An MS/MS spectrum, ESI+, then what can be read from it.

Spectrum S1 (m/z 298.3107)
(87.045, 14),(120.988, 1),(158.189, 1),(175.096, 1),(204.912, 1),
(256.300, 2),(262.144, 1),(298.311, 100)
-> Neutral losses: C2H2O to 256.300. By mass alone: 87.045 C4H7O2+. No confident formula. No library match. Elutes at 7.8 min.

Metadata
Instrument: Q Exactive
Run type: blank
Dataset: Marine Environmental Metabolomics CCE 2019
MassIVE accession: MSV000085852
